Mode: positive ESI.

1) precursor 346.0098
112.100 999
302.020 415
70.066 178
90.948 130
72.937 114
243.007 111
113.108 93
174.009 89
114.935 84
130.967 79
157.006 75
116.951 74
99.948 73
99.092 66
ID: Likely iron adduct ion: FeC10H14N2O8+. RT 62 s.

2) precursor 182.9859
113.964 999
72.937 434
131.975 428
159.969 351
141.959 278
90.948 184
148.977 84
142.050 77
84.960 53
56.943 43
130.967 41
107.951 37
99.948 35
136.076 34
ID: Likely inorganic or metal-containing ion. RT 64 s.

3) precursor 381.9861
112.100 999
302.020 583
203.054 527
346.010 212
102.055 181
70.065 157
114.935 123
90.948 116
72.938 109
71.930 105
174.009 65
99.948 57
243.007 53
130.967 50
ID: Losses from the precursor: HCl to 346.010, HPO3 to 302.020. Fragments with one fitting formula: 102.055 C4H8NO2+, 70.065 C4H8N+. Often a marker: 70.065 (proline immonium); isomers are possible. RT 64 s.

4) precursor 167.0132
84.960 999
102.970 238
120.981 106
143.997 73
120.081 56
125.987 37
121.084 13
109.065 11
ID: Likely inorganic or metal-containing ion. RT 66 s.

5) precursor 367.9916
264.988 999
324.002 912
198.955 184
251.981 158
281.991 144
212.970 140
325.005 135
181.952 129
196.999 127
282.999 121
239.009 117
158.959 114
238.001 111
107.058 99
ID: Likely iron adduct ion: FeC9H14NO11+. RT 67 s.

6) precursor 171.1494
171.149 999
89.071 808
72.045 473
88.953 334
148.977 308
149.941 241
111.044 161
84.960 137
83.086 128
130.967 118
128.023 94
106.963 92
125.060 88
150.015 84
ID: Ion formula C9H19N2O+; adduct and structure open. RT 67 s.

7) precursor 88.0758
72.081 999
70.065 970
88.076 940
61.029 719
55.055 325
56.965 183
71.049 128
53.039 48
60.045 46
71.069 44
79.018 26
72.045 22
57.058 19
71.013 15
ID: Ion C4H10NO+, likely [M+H]+ of C4H9NO; structure open. RT 69 s.

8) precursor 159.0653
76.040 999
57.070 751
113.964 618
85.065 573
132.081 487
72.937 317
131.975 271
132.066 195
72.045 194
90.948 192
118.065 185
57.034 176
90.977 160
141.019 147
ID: Ion formula probably C7H11O4+. Some main peaks are unassigned, so the spectrum may be mixed. RT 70 s.

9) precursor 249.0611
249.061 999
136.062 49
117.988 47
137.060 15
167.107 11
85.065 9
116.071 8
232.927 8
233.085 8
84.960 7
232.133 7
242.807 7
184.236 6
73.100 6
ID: Fragments with one fitting formula: 85.065 C5H9O+. RT 71 s.

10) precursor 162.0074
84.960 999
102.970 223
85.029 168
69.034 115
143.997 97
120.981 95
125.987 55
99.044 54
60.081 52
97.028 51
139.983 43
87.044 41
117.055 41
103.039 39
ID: Likely calcium adduct ion: CaC3H8NO4+. RT 71 s.

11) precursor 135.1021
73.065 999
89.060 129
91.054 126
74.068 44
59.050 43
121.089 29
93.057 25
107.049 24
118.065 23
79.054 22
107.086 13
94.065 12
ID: Likely 2-(2-Ethoxyethoxy)ethanol, CCOCCOCCO (C6H14O3, [M+H]+). RT 72 s.
Possible structures for C6H14O3 [M+H]+ (probability): 0.80 2-(2-Ethoxyethoxy)ethanol, CCOCCOCCO | 0.20 other
Peak formulas, by exact mass: 89.060 C4H9O2+ loss of C2H6O | 73.065 C4H9O+ from *CCOCC | 59.050 C3H7O+ loss of C3H8O2

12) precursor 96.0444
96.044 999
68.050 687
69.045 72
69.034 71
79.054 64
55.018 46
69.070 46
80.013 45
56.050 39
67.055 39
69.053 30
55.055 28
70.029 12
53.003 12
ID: Ion formula probably C5H6NO+. RT 72 s.
Peak formulas, by exact mass: 96.044 C5H6NO+ (precursor) | 80.013 C4H2NO+ loss of CH4 | 69.034 C4H5O+ loss of HCN | 68.050 C4H6N+ loss of CO | 55.018 C3H3O+ loss of C2H3N

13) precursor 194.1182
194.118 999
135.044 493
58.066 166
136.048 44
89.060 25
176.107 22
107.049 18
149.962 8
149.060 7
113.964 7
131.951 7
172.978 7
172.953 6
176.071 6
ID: Ion C11H16NO2+, likely [M]+ of C11H16NO2; structure open. RT 72 s.
Possible structures for C11H16NO2 [M]+ (probability): 0.55 (4-carboxyphenyl)methyl-trimethylazanium, C[N+](C)(C)Cc1ccc(C(=O)O)cc1 | 0.06 (3-carboxyphenyl)methyl-trimethylazanium, C[N+](C)(C)Cc1cccc(C(=O)O)c1 | 0.39 other
Peak formulas, by exact mass: 194.118 C11H16NO2+ (precursor) | 176.107 C11H14NO+ loss of H2O | 135.044 C8H7O2+ loss of C3H9N | 58.066 C3H8N+

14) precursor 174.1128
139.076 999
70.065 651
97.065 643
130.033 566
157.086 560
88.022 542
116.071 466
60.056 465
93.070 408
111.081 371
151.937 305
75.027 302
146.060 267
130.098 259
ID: Ion formula C8H16NO3+; adduct and structure open. A better scan would help confirm this. RT 73 s.
Peak formulas, by exact mass: 157.086 C8H13O3+ loss of NH3 | 139.076 C8H11O2+ loss of H2O + NH3 | 111.081 C7H11O+ loss of CH5NO2 | 97.065 C6H9O+ loss of C2H7NO2 | 93.070 C7H9+ loss of CH7NO3

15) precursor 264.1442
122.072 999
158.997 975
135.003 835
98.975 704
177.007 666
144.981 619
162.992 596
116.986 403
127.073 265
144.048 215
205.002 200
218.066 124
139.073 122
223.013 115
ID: Fragments with one fitting formula: 122.072 C6H8N3+. RT 74 s.

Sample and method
Source: Mus musculus
MS platform: Q Exactive
Material: blood plasma
Time: 10 weeks
Project: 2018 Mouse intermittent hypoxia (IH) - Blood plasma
